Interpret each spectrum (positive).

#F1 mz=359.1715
{"peakList": [[89.0597, 1000], [133.0862, 362], [90.0631, 344], [70.0651, 245, "C4H8N+"], [134.0896, 228], [127.0868, 160, "C6H11N2O+"], [86.0964, 67, "C5H12N+"], [87.0441, 59, "C4H7O2+"]]}
Tentatively NCC(=O)N1CCCC1C(=O)NC(Cc1c[nH]c2ccccc12)C(=O)O or a related isomer (C18H22N4O4, [M+H]+). Likely class: Carboxylic acids and derivatives. This scan alone may not settle the call. RT 211 s.
Ranked candidates for C18H22N4O4 [M+H]+: NCC(=O)N1CCCC1C(=O)NC(Cc1c[nH]c2ccccc12)C(=O)O: 0.68; other: 0.32

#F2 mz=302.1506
{"peakList": [[159.0919, 1000, "C10H11N2+"], [70.0652, 402, "C4H8N+"], [132.0810, 354, "C9H10N+"], [114.0551, 286, "C5H8NO2+"], [116.0707, 248, "C5H10NO2+"], [170.0604, 248, "C11H8NO+"], [144.0810, 182, "C10H10N+"], [130.0653, 176, "C9H8N+"], [285.1241, 64, "C16H17N2O3+"], [125.0711, 60, "C6H9N2O+"], [172.0761, 48, "C11H10NO+"]]}
Likely trp-pro, NC(Cc1c[nH]c2ccccc12)C(=O)N1CCCC1C(=O)O or a close isomer (C16H19N3O3, [M+H]+). Likely class: Carboxylic acids and derivatives. RT 211 s.
Ranked candidates for C16H19N3O3 [M+H]+: trp-pro, NC(Cc1c[nH]c2ccccc12)C(=O)N1CCCC1C(=O)O: 0.83; other: 0.17

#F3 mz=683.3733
{"peakList": [[359.1926, 1000, "C15H27N4O6+"], [171.0766, 607, "C7H11N2O3+"], [270.1453, 431], [86.0964, 375, "C5H12N+"], [297.1929, 175, "C14H25N4O3+"], [212.1033, 168, "C9H14N3O3+"], [242.1503, 167, "C11H20N3O3+"], [143.0815, 138, "C6H11N2O2+"], [86.0600, 133, "C4H8NO+"], [325.1875, 107], [189.1234, 84, "C8H17N2O3+"], [495.2556, 78, "C22H35N6O7+"], [594.3245, 68, "C27H44N7O8+"], [155.0815, 64, "C7H11N2O2+"], [127.0867, 63, "C6H11N2O+"], [360.1951, 55], [341.1824, 49], [129.1023, 48, "C6H13N2O+"], [566.3293, 41, "C26H44N7O7+"]]}
Best ion formula, uncertain: C30H51N8O10+. This ion alone may not settle the call. RT 211 s.

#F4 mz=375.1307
{"peakList": [[243.0881, 1000, "C12H11N4O2+"], [97.0285, 478, "C5H5O2+"], [73.0284, 255, "C3H5O2+"], [85.0284, 243, "C4H5O2+"], [285.0989, 210, "C14H13N4O3+"], [69.0335, 165, "C4H5O+"], [375.1306, 159, "C17H19N4O6+ precursor"], [172.0872, 122, "C10H10N3+"], [115.0391, 119, "C5H7O3+"], [357.1196, 94, "C17H17N4O5+"], [216.0772, 63, "C11H10N3O2+"], [214.0979, 52, "C12H12N3O+"], [87.0441, 49, "C4H7O2+"], [339.1093, 49, "C17H15N4O4+"], [70.0651, 48, "C4H8N+"]]}
C17H19N4O6+; most likely C17H18N4O6 as [M+H]+. No structure assigned. Likely class: Pteridines and derivatives. RT 211 s.
Ranked candidates for C17H18N4O6 [M+H]+: Vitamin B2 aldehyde, Cc1cc2nc3c(=O)[nH]c(=O)nc-3n(CC(O)C(O)C(O)C=O)c2cc1C: 0.30; Cc1cc2nc3c(=O)[nH]c(=O)nc-3n(CC3OC(O)C(O)C3O)c2cc1C: 0.14; other: 0.56

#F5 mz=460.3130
{"peakList": [[89.0597, 1000, "C4H9O2+"], [133.0860, 631], [177.1123, 134], [415.2538, 110, "C18H39O10+"], [87.0441, 54, "C4H7O2+"], [70.0652, 42]]}
C20H46NO10+; most likely C20H42O10 as [M+NH4]+. No structure assigned. RT 213 s.
Ranked candidates for C20H42O10 [M+NH4]+: PEG-10EO, CCOCCOCCOCCOCCOCCOCCOCCOCCOCCO: 0.40; other: 0.60

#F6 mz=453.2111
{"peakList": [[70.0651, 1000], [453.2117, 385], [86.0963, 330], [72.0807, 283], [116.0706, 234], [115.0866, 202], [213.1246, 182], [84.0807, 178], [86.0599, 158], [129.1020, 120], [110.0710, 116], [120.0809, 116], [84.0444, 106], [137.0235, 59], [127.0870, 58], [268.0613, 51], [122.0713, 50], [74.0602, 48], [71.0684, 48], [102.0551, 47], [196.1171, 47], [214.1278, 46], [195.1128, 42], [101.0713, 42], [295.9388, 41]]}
Low-mass fragments fit 129.1020 C6H13N2O+, 127.0870 C6H11N2O+, 122.0713 C6H8N3+, 120.0809 C8H10N+, 116.0706 C5H10NO2+, 115.0866 C5H11N2O+, 110.0710 C5H8N3+, 86.0963 C5H12N+, 86.0599 C4H8NO+, 84.0807 C5H10N+, 84.0444 C4H6NO+, 72.0807 C4H10N+, 70.0651 C4H8N+. Often a marker: 86.0963 (leucine or isoleucine immonium), 84.0807 (lysine or pipecolate immonium), 70.0651 (proline immonium); isomers are possible. No formula scored well. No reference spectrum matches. RT 213 s.

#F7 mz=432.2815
{"peakList": [[89.0597, 1000, "C4H9O2+"], [133.0860, 530], [177.1124, 103], [87.0441, 66, "C4H7O2+"]]}
[M+NH4]+ of C18H38O10, probably Nonaethylene glycol, OCCOCCOCCOCCOCCOCCOCCOCCOCCO. Likely class: Organooxygen compounds. RT 214 s.
Ranked candidates for C18H38O10 [M+NH4]+: Nonaethylene glycol, OCCOCCOCCOCCOCCOCCOCCOCCOCCO: 0.88; other: 0.12

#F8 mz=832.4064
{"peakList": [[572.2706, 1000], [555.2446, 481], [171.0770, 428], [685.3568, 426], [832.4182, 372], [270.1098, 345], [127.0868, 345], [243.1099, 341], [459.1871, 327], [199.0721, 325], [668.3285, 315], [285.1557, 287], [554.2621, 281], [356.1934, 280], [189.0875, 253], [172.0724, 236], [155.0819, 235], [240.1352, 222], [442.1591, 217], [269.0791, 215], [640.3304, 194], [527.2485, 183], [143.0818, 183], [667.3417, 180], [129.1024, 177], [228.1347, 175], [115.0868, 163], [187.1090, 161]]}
Low-mass fragments fit 171.0770 C7H11N2O3+, 155.0819 C7H11N2O2+, 143.0818 C6H11N2O2+, 129.1024 C6H13N2O+, 127.0868 C6H11N2O+, 115.0868 C5H11N2O+. No formula scored well. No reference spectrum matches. RT 214 s.

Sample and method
Source: Burkholderia
MS platform: Orbitrap ID-X
Sample metadata: method: Orbitrap ID-X LC-MS/MS; medium: M9; extract: XAD resin
Dataset: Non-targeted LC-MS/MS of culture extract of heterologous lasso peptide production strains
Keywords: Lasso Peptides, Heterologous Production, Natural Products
